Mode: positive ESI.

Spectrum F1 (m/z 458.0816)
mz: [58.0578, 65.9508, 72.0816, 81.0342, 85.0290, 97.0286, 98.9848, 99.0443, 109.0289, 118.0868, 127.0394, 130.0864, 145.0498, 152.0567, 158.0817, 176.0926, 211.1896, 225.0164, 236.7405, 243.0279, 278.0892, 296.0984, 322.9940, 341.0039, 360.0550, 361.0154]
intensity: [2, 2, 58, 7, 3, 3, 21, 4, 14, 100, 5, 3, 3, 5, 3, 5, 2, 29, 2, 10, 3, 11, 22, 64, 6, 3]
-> Small ions: 118.0868 C5H12NO2+, 109.0289 C6H5O2+, 81.0342 C5H5O+, 72.0816 C4H10N+. Ranked ion formulas (unconfirmed): C16H22NNaO11P+ (score 0.21, explains 95%). Observed at 114 s.

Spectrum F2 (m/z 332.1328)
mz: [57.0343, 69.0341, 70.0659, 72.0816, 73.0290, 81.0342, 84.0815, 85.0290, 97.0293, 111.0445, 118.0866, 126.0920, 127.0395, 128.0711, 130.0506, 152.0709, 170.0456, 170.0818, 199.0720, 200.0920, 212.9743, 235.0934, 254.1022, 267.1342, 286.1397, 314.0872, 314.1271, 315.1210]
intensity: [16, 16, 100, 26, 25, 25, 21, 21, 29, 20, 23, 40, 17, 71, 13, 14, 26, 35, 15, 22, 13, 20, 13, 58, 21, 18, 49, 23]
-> Neutral losses: C5H8O4 to 200.0920, C6H10O5 to 170.0818, C6H12O6 to 152.0709. Small ions: 170.0818 C8H12NO3+, 152.0709 C8H10NO2+, 130.0506 C5H8NO3+, 128.0711 C6H10NO2+, 127.0395 C6H7O3+, 126.0920 C7H12NO+, 118.0866 C5H12NO2+, 111.0445 C6H7O2+, 97.0293 C5H5O2+, 85.0290 C4H5O2+, 84.0815 C5H10N+, 81.0342 C5H5O+, 73.0290 C3H5O2+, 72.0816 C4H10N+, 70.0659 C4H8N+, 69.0341 C4H5O+, 57.0343 C3H5O+. Commonly read as 84.0815 (lysine or pipecolate immonium), 70.0659 (proline immonium), though other structures fit. Observed at 114 s.

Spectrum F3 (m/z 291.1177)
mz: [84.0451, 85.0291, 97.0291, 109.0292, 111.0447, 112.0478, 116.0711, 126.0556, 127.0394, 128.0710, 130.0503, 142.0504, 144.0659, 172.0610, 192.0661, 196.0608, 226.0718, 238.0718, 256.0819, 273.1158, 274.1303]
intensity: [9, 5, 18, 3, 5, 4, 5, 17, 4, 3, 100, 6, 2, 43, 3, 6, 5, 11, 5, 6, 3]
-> Small ions: 142.0504 C6H8NO3+, 130.0503 C5H8NO3+, 126.0556 C6H8NO2+, 116.0711 C5H10NO2+, 111.0447 C6H7O2+, 97.0291 C5H5O2+, 85.0291 C4H5O2+, 84.0451 C4H6NO+. Observed at 114 s.

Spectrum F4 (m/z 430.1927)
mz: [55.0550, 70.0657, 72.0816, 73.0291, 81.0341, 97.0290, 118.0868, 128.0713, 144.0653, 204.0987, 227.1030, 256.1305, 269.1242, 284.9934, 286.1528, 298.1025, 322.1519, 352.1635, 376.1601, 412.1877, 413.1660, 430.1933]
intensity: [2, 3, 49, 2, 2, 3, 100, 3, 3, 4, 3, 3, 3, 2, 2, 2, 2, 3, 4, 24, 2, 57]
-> Small ions: 118.0868 C5H12NO2+, 72.0816 C4H10N+. Observed at 115 s.

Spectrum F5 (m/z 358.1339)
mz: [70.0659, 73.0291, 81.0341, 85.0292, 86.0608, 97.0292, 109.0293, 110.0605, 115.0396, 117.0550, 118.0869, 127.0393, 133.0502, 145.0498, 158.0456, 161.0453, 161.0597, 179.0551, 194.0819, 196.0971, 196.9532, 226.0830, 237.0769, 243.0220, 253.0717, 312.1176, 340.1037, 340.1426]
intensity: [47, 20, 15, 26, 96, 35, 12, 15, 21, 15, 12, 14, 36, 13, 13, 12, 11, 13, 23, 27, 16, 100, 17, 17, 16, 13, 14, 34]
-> Small ions: 161.0453 C6H9O5+, 158.0456 C6H8NO4+, 133.0502 C5H9O4+, 127.0393 C6H7O3+, 118.0869 C5H12NO2+, 117.0550 C5H9O3+, 115.0396 C5H7O3+, 110.0605 C6H8NO+, 109.0293 C6H5O2+, 97.0292 C5H5O2+, 86.0608 C4H8NO+, 85.0292 C4H5O2+, 81.0341 C5H5O+, 73.0291 C3H5O2+, 70.0659 C4H8N+. Commonly read as 70.0659 (proline immonium), though other structures fit. Observed at 115 s.

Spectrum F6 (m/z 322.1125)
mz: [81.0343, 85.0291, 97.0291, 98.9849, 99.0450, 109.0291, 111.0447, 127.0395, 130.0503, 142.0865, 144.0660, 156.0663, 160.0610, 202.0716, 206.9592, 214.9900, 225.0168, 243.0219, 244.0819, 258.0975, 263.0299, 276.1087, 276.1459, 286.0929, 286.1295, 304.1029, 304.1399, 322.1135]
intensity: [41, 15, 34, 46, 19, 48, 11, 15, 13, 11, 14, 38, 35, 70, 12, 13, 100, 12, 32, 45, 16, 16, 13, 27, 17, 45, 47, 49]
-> The ion is C12H20NO9+. Likely class: Carboxylic acids and derivatives. (p = 0.99). Observed at 115 s.
Annotated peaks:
  322.1135 precursor
  286.0929 C12H16NO7+
  276.1087 C11H18NO7+
  258.0975 C11H16NO6+
  244.0819 C10H14NO6+
  202.0716 C8H12NO5+
  160.0610 C6H10NO4+
  156.0663 C7H10NO3+
  144.0660 C6H10NO3+
  142.0865 C7H12NO2+
  130.0503 C5H8NO3+
  127.0395 C6H7O3+
  111.0447 C6H7O2+
  109.0291 C6H5O2+
  99.0450 C5H7O2+
  97.0291 C5H5O2+
  85.0291 C4H5O2+
  81.0343 C5H5O+

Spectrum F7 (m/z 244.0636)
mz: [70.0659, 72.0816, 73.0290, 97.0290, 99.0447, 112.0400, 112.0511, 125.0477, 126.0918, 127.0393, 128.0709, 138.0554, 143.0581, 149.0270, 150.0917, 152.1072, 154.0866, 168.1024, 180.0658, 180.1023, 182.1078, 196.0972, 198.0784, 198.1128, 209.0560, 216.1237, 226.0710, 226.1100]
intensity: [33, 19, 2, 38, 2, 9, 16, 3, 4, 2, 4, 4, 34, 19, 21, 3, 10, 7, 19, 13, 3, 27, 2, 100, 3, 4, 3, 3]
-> Small ions: 154.0866 C8H12NO2+, 150.0917 C9H12NO+, 112.0400 C5H6NO2+, 97.0290 C5H5O2+, 72.0816 C4H10N+, 70.0659 C4H8N+. Commonly read as 70.0659 (proline immonium), though other structures fit. Observed at 115 s.

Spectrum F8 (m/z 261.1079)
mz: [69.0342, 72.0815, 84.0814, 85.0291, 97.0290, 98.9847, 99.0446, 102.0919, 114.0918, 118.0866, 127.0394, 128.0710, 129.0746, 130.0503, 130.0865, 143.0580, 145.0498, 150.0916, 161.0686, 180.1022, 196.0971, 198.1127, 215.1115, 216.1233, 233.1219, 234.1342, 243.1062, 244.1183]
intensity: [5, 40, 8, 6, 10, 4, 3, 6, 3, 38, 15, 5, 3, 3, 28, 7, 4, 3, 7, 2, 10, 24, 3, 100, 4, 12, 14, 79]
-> Small ions: 130.0865 C6H12NO2+, 127.0394 C6H7O3+, 118.0866 C5H12NO2+, 102.0919 C5H12NO+, 97.0290 C5H5O2+, 85.0291 C4H5O2+, 84.0814 C5H10N+, 72.0815 C4H10N+, 69.0342 C4H5O+. Observed at 116 s.

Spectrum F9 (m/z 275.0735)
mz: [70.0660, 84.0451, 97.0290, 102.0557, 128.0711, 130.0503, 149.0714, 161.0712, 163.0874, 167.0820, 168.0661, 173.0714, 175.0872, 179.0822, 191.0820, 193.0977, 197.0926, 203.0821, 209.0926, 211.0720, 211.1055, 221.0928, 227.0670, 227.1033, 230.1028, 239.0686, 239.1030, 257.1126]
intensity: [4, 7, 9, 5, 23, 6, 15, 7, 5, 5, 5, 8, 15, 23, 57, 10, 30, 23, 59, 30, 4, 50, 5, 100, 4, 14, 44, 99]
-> Reads as calcium adduct ion (CaC9H19N2O3S+). (p = 0.57). Observed at 116 s.

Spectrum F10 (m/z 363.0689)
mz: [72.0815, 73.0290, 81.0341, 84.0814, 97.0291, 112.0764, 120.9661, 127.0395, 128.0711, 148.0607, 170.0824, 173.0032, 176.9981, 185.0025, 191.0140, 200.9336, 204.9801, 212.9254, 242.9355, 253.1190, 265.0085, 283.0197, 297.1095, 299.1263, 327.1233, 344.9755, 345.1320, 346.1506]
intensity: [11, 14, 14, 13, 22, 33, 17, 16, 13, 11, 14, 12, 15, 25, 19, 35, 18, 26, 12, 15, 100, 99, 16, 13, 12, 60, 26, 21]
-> Small ions: 128.0711 C6H10NO2+, 127.0395 C6H7O3+, 112.0764 C6H10NO+, 97.0291 C5H5O2+, 84.0814 C5H10N+, 81.0341 C5H5O+, 73.0290 C3H5O2+, 72.0815 C4H10N+. Observed at 116 s.

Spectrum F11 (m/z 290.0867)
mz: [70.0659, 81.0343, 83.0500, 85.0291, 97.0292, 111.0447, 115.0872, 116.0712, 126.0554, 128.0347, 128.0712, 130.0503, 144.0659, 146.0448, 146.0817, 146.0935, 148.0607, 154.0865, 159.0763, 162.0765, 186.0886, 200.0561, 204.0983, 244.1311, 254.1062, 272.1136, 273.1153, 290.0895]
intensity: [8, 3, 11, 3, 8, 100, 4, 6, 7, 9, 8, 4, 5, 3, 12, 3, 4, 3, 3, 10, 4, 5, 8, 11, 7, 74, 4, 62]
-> Ion formula probably C11H16NO8+. This ion alone may not settle the call. (p = 0.65). Observed at 116 s.
Annotated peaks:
  290.0895 precursor
  200.0561 C8H10NO5+
  162.0765 C6H12NO4+
  148.0607 C5H10NO4+
  146.0817 C6H12NO3+
  144.0659 C6H10NO3+
  130.0503 C5H8NO3+
  128.0712 C6H10NO2+
  128.0347 C5H6NO3+
  126.0554 C6H8NO2+
  116.0712 C5H10NO2+
  111.0447 C6H7O2+
  97.0292 C5H5O2+
  83.0500 C5H7O+
  70.0659 C4H8N+

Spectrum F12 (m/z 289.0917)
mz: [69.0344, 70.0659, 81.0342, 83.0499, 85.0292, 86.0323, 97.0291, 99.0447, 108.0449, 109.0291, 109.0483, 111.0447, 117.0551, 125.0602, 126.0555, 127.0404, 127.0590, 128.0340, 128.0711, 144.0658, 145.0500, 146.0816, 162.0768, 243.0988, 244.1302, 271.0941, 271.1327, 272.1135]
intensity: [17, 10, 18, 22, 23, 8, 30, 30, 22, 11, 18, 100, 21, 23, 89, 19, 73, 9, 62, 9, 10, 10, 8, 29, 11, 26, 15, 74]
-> Neutral losses: C6H10O5 to 127.0404, C6H12O6 to 109.0291. Small ions: 146.0816 C6H12NO3+, 145.0500 C6H9O4+, 144.0658 C6H10NO3+, 128.0711 C6H10NO2+, 126.0555 C6H8NO2+, 125.0602 C7H9O2+, 117.0551 C5H9O3+, 111.0447 C6H7O2+, 109.0291 C6H5O2+, 108.0449 C6H6NO+, 99.0447 C5H7O2+, 97.0291 C5H5O2+, 85.0292 C4H5O2+, 83.0499 C5H7O+, 81.0342 C5H5O+, 70.0659 C4H8N+. Observed at 116 s.

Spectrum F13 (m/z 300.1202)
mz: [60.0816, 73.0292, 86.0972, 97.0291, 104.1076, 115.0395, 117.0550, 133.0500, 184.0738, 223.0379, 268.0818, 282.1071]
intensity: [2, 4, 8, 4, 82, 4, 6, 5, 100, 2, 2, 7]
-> Probably LPC 2:0, C10H22NO7P, as [M+H]+. (p = 0.80). Observed at 116 s.
Annotated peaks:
  184.0738 C5H15NO4P+
  133.0500 C5H9O4+
  117.0550 C5H9O3+
  115.0395 C5H7O3+
  104.1076 C5H14NO+
  97.0291 C5H5O2+
  86.0972 C5H12N+

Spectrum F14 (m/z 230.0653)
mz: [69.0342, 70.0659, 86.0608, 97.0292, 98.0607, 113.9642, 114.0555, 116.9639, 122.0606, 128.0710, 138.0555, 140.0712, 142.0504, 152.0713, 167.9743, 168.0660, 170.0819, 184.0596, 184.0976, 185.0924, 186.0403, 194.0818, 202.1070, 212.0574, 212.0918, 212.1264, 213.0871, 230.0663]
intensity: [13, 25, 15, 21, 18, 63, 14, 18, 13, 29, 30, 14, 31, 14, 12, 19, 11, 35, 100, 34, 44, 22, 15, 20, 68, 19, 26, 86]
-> Ion formula probably C9H12NO6+. The call may need more than this one scan. Observed at 117 s.

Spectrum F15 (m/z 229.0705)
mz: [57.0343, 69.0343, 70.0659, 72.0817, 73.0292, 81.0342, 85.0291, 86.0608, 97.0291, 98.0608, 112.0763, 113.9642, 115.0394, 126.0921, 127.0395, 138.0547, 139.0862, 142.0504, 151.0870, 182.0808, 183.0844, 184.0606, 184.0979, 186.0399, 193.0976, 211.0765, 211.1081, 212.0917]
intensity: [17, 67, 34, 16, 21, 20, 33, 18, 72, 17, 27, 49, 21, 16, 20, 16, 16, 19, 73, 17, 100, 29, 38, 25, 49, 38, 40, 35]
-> Neutral losses: C5H8O4 to 97.0291. Small ions: 127.0395 C6H7O3+, 115.0394 C5H7O3+, 98.0608 C5H8NO+, 97.0291 C5H5O2+, 86.0608 C4H8NO+, 85.0291 C4H5O2+, 81.0342 C5H5O+, 73.0292 C3H5O2+, 70.0659 C4H8N+, 69.0343 C4H5O+. Commonly read as 70.0659 (proline immonium), though other structures fit. Observed at 117 s.

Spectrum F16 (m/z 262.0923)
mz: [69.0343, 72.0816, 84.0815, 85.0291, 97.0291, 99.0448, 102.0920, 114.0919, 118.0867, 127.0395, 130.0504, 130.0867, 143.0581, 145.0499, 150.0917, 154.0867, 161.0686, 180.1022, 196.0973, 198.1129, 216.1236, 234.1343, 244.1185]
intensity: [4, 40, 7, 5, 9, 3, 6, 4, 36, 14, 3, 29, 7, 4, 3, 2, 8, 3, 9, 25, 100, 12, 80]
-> Small ions: 130.0867 C6H12NO2+, 127.0395 C6H7O3+, 118.0867 C5H12NO2+, 102.0920 C5H12NO+, 97.0291 C5H5O2+, 84.0815 C5H10N+, 72.0816 C4H10N+. Observed at 117 s.

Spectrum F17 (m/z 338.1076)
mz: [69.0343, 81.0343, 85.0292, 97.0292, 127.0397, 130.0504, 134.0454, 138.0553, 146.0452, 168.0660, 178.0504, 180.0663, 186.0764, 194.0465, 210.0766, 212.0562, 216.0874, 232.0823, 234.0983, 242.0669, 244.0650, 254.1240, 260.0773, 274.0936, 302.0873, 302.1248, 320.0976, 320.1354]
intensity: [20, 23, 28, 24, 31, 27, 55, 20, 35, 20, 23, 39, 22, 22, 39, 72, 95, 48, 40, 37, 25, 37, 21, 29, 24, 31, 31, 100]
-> C12H20NO10+; most likely C12H19NO10 as [M+H]+. No structure assigned. Likely class: Carboxylic acids and derivatives. (p = 0.98). Observed at 117 s.
Annotated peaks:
  274.0936 C11H16NO7+
  260.0773 C10H14NO7+
  254.1240 C9H20NO7+
  242.0669 C10H12NO6+
  234.0983 C9H16NO6+
  232.0823 C9H14NO6+
  216.0874 C9H14NO5+
  212.0562 C9H10NO5+
  210.0766 C10H12NO4+
  194.0465 C9H8NO4+
  186.0764 C8H12NO4+
  180.0663 C9H10NO3+
  178.0504 C9H8NO3+
  168.0660 C8H10NO3+
  146.0452 C5H8NO4+
  138.0553 C7H8NO2+
  134.0454 C4H8NO4+
  130.0504 C5H8NO3+
  127.0397 C6H7O3+
  97.0292 C5H5O2+
  85.0292 C4H5O2+
  81.0343 C5H5O+
  69.0343 C4H5O+

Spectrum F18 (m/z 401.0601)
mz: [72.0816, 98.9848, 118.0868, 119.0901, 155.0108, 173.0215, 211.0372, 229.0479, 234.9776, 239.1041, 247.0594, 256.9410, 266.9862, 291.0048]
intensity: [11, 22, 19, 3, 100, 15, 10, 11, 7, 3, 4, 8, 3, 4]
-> [M+H]+ of C9H22O13P2; a weak lead is bis(glycerophospho)glycerol, O=P(O)(OCC(O)CO)OCC(O)COP(=O)(O)OCC(O)CO or something close to it. Likely class: Organic phosphoric acids and derivatives. (p = 0.52). Observed at 118 s.
Possible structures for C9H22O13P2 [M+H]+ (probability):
  0.39 bis(glycerophospho)glycerol, O=P(O)(OCC(O)CO)OCC(O)COP(=O)(O)OCC(O)CO
  0.11 O=P(O)(OCC(O)CO)OP(=O)(OCC(O)CO)OCC(O)CO
  0.03 O=P(O)(O)OCC(O)COP(=O)(O)OCC(O)COCC(O)CO (in silico)
  0.47 not listed
Annotated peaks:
  291.0048 C6H13O9P2+
  247.0594 C6H16O8P+
  234.9776 C3H9O8P2+
  229.0479 C6H14O7P+
  211.0372 C6H12O6P+
  173.0215 C3H10O6P+
  155.0108 C3H8O5P+
  98.9848 H4O4P+

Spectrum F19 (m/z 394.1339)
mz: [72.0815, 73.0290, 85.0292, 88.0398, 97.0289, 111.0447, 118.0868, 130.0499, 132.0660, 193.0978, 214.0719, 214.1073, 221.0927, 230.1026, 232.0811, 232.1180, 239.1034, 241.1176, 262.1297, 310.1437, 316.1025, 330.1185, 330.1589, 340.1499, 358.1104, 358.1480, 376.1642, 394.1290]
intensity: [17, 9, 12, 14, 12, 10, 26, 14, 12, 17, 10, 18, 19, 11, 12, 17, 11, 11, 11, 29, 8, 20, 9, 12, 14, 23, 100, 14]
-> Neutral losses: CH2O2 + H2O to 330.1185. Small ions: 132.0660 C5H10NO3+, 118.0868 C5H12NO2+, 111.0447 C6H7O2+, 97.0289 C5H5O2+, 88.0398 C3H6NO2+, 85.0292 C4H5O2+, 73.0290 C3H5O2+, 72.0815 C4H10N+. Observed at 118 s.

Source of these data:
Source given for the study: cereal vinegar sediment (food)
Acquired on: Q Exactive HF-X
Material: cereal vinegar sediment
Extract: 80% methanol
Method: positive mode, HSS T3, Q Exactive HF-X
Project: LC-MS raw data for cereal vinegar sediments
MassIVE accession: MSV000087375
